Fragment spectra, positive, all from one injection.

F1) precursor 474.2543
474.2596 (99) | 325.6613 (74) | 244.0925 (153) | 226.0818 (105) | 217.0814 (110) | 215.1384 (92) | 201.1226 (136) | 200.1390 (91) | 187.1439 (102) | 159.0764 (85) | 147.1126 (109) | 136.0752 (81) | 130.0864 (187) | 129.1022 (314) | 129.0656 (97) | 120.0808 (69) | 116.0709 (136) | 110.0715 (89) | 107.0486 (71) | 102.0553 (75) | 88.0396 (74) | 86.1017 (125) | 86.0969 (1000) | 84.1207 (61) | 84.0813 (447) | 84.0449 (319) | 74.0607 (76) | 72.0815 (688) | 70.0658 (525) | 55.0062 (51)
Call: Ion formula probably C20H36N5O8+. This scan alone may not settle the call. RT 2.4 min.
Annotated peaks: 70.0658 = C4H8N+ | 72.0815 = C4H10N+ | 74.0607 = C3H8NO+ | 84.0449 = C4H6NO+ | 84.0813 = C5H10N+ | 86.0969 = C5H12N+ | 88.0396 = C3H6NO2+ | 102.0553 = C4H8NO2+ | 107.0486 = C7H7O+ | 110.0715 = C5H8N3+ | 116.0709 = C5H10NO2+ | 120.0808 = C8H10N+ | 129.0656 = C5H9N2O2+ | 129.1022 = C6H13N2O+ | 130.0864 = C6H12NO2+ | 136.0752 = C8H10NO+ | 147.1126 = C6H15N2O2+ | 159.0764 = C6H11N2O3+ | 187.1439 = C9H19N2O2+ | 200.1390 = C9H18N3O2+ | 215.1384 = C10H19N2O3+ | 217.0814 = C8H13N2O5+ | 226.0818 = C9H12N3O4+ | 244.0925 = C9H14N3O5+ | 474.2596 = C20H36N5O8+ precursor

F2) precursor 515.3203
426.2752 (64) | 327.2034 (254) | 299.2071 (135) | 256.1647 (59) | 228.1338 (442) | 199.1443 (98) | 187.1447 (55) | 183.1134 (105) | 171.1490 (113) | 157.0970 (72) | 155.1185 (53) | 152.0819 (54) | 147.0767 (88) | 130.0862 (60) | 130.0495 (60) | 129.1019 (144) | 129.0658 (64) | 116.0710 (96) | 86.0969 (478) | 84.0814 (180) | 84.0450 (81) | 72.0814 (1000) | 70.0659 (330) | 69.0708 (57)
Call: C23H43N6O7+; most likely C23H42N6O7 as [M+H]+. No structure assigned. Class: Carboxylic acids and derivatives. RT 2.3 min.
Chance of each structure for C23H42N6O7 [M+H]+: CC(NC(=O)C(NC(=O)C(C)NC(=O)CNC(=O)C(NC(=O)C(N)C(C)C)C(C)C)C(C)C)C(=O)O (in silico) (0.13) | not listed (0.87)
Annotated peaks: 69.0708 = C5H9+ | 70.0659 = C4H8N+ | 72.0814 = C4H10N+ | 84.0450 = C4H6NO+ | 84.0814 = C5H10N+ | 86.0969 = C5H12N+ | 116.0710 = C5H10NO2+ | 129.0658 = C5H9N2O2+ | 129.1019 = C6H13N2O+ | 130.0495 = C5H8NO3+ | 130.0862 = C6H12NO2+ | 147.0767 = C5H11N2O3+ | 152.0819 = C7H10N3O+ | 155.1185 = C8H15N2O+ | 157.0970 = C7H13N2O2+ | 171.1490 = C9H19N2O+ | 183.1134 = C9H15N2O2+ | 187.1447 = C9H19N2O2+ | 199.1443 = C10H19N2O2+ | 228.1338 = C10H18N3O3+ | 299.2071 = C14H27N4O3+ | 327.2034 = C15H27N4O4+

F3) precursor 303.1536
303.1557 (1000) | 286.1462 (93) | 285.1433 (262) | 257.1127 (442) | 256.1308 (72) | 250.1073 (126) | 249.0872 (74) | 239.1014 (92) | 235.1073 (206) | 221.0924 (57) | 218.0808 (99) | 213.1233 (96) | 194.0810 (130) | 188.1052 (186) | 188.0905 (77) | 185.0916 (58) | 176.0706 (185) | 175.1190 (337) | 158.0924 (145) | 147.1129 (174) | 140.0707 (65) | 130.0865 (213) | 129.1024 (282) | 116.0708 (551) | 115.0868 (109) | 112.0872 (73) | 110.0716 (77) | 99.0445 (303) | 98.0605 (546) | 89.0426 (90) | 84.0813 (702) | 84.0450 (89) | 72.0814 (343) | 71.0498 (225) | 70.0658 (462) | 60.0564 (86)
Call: Neutral losses: H2O to 285.1433, C2H6O to 257.1127. Candidate ion formulas, none certain: C13H23N2O6+ (score 0.57, explains 86%). If right, neutral C13H22N2O6, [M+H]+. Assuming C13H23N2O6+: fragments: 257.1127 C11H17N2O5+, 250.1073 C13H16NO4+, 235.1073 C12H15N2O3+, 221.0924 C11H13N2O3+, 218.0808 C12H12NO3+, 213.1233 C10H17N2O3+, 194.0810 C10H12NO3+, 185.0916 C8H13N2O3+, 176.0706 C10H10NO2+, 147.1129 C6H15N2O2+, 140.0707 C7H10NO2+, 130.0865 C6H12NO2+, 129.1024 C6H13N2O+, 116.0708 C5H10NO2+, 115.0868 C5H11N2O+, 99.0445 C5H7O2+, 98.0605 C5H8NO+, 84.0813 C5H10N+, 84.0450 C4H6NO+, 72.0814 C4H10N+, 71.0498 C4H7O+, 70.0658 C4H8N+. RT 0.3 min.

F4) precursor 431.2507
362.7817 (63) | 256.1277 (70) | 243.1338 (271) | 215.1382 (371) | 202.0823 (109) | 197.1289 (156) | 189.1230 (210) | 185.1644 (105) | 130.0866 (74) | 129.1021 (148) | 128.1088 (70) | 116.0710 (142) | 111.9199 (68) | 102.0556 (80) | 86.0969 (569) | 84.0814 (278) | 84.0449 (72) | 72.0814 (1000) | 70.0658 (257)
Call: [M+H]+ of C19H34N4O7; a weak lead is CCC(C)C(N)C(=O)NC(C)C(=O)NC(C(=O)NC(CCC(=O)O)C(=O)O)C(C)C or something close to it. RT 2.0 min.
Annotated peaks: 70.0658 = C4H8N+ | 72.0814 = C4H10N+ | 84.0449 = C4H6NO+ | 84.0814 = C5H10N+ | 86.0969 = C5H12N+ | 102.0556 = C4H8NO2+ | 116.0710 = C5H10NO2+ | 129.1021 = C6H13N2O+ | 130.0866 = C6H12NO2+ | 185.1644 = C10H21N2O+ | 189.1230 = C8H17N2O3+ | 197.1289 = C10H17N2O2+ | 202.0823 = C7H12N3O4+ | 243.1338 = C11H19N2O4+

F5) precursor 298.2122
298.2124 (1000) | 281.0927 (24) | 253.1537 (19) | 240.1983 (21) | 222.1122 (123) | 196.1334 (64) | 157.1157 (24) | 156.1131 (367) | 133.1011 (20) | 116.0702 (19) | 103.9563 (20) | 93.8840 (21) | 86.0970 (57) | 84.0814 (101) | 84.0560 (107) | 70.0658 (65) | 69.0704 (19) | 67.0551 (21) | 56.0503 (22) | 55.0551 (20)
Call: Candidate ion formulas, none certain: C15H28N3O3+ (score 0.66, explains 59%). If right, neutral C15H27N3O3, [M+H]+. Assuming C15H28N3O3+: assigned ions: 196.1334 C11H18NO2+, 156.1131 C7H14N3O+, 133.1011 C10H13+, 116.0702 C5H10NO2+, 86.0970 C5H12N+, 84.0814 C5H10N+, 84.0560 C3H6N3+, 70.0658 C4H8N+, 69.0704 C5H9+, 67.0551 C5H7+, 56.0503 C3H6N+, 55.0551 C4H7+. RT 3.1 min.

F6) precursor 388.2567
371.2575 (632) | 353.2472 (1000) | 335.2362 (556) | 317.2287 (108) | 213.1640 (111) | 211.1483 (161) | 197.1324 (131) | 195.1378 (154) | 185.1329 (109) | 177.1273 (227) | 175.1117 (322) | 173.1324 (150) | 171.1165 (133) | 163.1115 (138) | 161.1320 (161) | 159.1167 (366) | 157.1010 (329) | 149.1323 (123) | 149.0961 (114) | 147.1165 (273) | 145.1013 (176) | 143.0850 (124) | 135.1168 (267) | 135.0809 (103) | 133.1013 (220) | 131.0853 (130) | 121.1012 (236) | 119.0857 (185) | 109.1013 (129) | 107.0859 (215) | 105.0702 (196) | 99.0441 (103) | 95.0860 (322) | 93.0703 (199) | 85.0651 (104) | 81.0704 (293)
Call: Fragments with one fitting formula: 173.1324 C13H17+, 171.1165 C13H15+, 161.1320 C12H17+, 159.1167 C12H15+, 157.1010 C12H13+, 149.1323 C11H17+, 149.0961 C10H13O+, 147.1165 C11H15+, 145.1013 C11H13+, 143.0850 C11H11+, 135.1168 C10H15+, 135.0809 C9H11O+, 133.1013 C10H13+, 131.0853 C10H11+, 121.1012 C9H13+, 119.0857 C9H11+, 109.1013 C8H13+, 107.0859 C8H11+, 105.0702 C8H9+, 99.0441 C5H7O2+, 95.0860 C7H11+, 93.0703 C7H9+, 85.0651 C5H9O+, 81.0704 C6H9+. RT 4.9 min.

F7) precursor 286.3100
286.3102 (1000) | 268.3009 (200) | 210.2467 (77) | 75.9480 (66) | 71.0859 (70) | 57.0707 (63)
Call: C18H40NO+; most likely C18H39NO as [M+H]+. No structure assigned. RT 6.4 min.
Annotated peaks: 57.0707 = C4H9+ | 71.0859 = C5H11+ | 268.3009 = C18H38N+ (loss of H2O) | 286.3102 = C18H40NO+ precursor

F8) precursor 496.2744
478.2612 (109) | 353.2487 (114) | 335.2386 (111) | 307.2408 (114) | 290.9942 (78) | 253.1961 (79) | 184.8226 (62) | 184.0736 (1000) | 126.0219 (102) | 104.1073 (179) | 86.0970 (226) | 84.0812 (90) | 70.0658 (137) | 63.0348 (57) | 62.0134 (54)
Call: Fragments with one fitting formula: 104.1073 C5H14NO+, 86.0970 C5H12N+, 84.0812 C5H10N+, 70.0658 C4H8N+. Possible markers: 104.1073 (choline). RT 3.8 min.

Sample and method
Species: Rattus norvegicus
Instrument: Q Exactive
Sample metadata: treatment: prebiotic diet (GOS and polydextrose); method: C18 reverse phase, positive mode, Q Exactive; extract: methanol-water methanol-water (1:1); material: feces; latitude and longitude as deposited: 42.06 N, 87.67 W; time: time point 1; strain: Sprague Dawley
Study: ONR Primary - Stool and Plasma
